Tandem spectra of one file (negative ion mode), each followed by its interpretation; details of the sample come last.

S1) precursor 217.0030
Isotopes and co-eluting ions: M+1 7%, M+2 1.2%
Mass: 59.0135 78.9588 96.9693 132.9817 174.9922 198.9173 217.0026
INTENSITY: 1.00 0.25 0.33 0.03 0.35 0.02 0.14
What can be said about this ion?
Mass differences fit C2H2O to 174.9922. Fragments with one fitting formula: 59.0135 C2H3O2-. No formula scored well. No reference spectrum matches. RT 11.7 min. Energy setting: 35.

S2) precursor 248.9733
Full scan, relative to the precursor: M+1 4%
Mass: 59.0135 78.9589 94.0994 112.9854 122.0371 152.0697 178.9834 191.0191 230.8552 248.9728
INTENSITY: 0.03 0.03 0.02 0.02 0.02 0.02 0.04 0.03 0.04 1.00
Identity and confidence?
Likely inorganic or metal-containing ion. Confidence 0.80. RT 11.7 min. Energy setting: 35.

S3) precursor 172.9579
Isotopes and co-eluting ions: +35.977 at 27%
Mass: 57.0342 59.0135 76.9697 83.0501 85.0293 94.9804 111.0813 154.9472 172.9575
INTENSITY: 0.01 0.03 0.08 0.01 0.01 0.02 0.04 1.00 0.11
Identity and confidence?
Likely inorganic or metal-containing ion. Confidence 0.80. RT 11.7 min. Energy setting: 35.

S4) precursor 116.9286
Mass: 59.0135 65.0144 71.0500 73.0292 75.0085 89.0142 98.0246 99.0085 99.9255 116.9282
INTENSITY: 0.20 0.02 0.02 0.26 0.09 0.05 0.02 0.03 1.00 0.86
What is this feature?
Likely inorganic or metal-containing ion. A better scan would help confirm this. Confidence 0.78. RT 11.7 min. Energy setting: 35.

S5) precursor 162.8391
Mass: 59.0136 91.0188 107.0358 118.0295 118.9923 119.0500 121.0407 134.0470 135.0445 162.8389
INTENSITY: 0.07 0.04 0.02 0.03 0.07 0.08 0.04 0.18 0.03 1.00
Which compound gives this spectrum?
No formula scored well. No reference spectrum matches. RT 11.7 min. Energy setting: 35.

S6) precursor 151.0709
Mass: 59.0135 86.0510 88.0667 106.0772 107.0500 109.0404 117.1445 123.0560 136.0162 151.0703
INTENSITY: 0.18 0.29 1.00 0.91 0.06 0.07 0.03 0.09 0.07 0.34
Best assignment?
Fragments with one fitting formula: 59.0135 C2H3O2-. No formula scored well. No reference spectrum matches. RT 11.7 min. Energy setting: 35.

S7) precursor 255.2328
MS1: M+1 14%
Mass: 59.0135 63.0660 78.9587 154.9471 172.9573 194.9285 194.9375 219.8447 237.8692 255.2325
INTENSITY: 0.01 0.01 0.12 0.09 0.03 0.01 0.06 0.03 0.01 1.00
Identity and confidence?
Tentative composition C16H31O2-. RT 11.7 min. Energy setting: 35.

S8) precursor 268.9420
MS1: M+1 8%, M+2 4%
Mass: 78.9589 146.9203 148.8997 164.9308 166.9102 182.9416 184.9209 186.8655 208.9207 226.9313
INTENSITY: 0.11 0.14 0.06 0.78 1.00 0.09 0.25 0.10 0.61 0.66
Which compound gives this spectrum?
Likely inorganic or metal-containing ion. Confidence 0.80. RT 11.7 min. Energy setting: 35.

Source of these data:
Species: Homo sapiens
Mass spectrometer: Thermo Orbitrap Fusion Lumos Tribrid
Method: HILIC negative mode
Material: pre-infusion CD19 CAR-T cells
Clinical group: leukemia
Sample: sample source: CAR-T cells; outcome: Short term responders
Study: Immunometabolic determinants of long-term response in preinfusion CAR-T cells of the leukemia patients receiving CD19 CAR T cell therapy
